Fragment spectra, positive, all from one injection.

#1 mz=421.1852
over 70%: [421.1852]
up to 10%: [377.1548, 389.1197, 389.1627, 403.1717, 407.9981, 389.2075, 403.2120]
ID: Composition C22H29O8+; not identified further. A better scan would help confirm this. Eluted at 6.2 min.

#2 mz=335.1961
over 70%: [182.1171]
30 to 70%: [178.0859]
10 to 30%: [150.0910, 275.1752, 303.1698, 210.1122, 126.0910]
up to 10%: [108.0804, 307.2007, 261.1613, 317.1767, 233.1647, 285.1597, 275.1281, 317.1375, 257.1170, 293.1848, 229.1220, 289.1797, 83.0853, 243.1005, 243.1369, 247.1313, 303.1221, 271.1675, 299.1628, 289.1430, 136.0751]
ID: Ion C18H27N2O4+, likely [M+H]+ of C18H26N2O4; structure open. Estimated probability 0.84. Eluted at 6.3 min.
Assigned peaks: 307.2007 = C17H27N2O3+ | 303.1698 = C17H23N2O3+ | 275.1752 = C16H23N2O2+ | 210.1122 = C11H16NO3+ | 182.1171 = C10H16NO2+ | 178.0859 = C10H12NO2+ | 150.0910 = C9H12NO+ | 126.0910 = C7H12NO+ | 108.0804 = C7H10N+

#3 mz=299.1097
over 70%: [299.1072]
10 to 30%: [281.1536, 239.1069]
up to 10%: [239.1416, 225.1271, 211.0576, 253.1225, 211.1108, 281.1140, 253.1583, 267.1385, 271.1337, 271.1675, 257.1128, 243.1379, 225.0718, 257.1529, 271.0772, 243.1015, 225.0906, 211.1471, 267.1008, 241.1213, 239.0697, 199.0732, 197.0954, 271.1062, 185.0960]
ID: Probably not a sample metabolite as such: calcium adduct ion, CaC12H23N2O2S+. Estimated probability 0.54. Eluted at 6.1 min.

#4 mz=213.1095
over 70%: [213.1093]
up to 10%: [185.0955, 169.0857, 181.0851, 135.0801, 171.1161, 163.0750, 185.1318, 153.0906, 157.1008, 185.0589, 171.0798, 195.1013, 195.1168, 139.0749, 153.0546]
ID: Composition C9H18NaO4+; not identified further. Another ion of the same compound would help confirm this. Eluted at 6.2 min.

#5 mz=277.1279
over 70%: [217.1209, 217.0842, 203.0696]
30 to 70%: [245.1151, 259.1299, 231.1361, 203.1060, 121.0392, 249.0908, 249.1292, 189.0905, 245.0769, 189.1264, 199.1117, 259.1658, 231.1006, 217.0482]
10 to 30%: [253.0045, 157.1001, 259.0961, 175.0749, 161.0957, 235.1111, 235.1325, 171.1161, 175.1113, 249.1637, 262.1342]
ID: Best ion formula, uncertain: C12H21O7+. A better scan would help confirm this. Eluted at 6.1 min.

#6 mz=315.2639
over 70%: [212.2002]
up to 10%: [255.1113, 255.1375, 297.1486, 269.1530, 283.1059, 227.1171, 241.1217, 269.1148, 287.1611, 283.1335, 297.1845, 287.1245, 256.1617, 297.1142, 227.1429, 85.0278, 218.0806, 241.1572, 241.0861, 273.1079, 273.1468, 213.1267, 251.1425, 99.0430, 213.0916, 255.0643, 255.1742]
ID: Best ion formula, uncertain: C17H35N2O3+. Estimated probability 0.81. Eluted at 6.3 min.
Assigned peaks: 212.2002 = C13H26NO+

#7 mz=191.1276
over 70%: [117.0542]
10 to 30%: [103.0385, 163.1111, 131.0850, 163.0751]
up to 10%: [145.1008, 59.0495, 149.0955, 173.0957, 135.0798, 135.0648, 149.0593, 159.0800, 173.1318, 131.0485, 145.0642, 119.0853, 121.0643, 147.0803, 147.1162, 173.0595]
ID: Best ion formula, uncertain: C9H19O4+. May be an in-source fragment. Estimated probability 0.68. Eluted at 6.1 min.
Assigned peaks: 135.0648 = C5H11O4+ | 117.0542 = C5H9O3+ | 103.0385 = C4H7O3+ | 59.0495 = C3H7O+

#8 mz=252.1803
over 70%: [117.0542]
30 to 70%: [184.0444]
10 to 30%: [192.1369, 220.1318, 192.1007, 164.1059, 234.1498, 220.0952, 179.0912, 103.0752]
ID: Best ion formula, uncertain: C11H26NO5+. Eluted at 6.3 min.

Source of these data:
Source given for the study: environmental samples
Mass spectrometer: LTQ Orbitrap Elite
Preparation in this study: Water extracted by PPL solid-phase extraction; aerosol collected on quartz fiber filters and extracted; LC-MS/MS in positive mode on LTQ Orbitrap Elite.
Sample: site: Border Field; method: LC-MS/MS positive mode, LTQ Orbitrap Elite; latitude and longitude as deposited: 32.54 N, 117.13 W; setting: surf zone; extract: PPL solid-phase extraction; material: seawater or river water
Project: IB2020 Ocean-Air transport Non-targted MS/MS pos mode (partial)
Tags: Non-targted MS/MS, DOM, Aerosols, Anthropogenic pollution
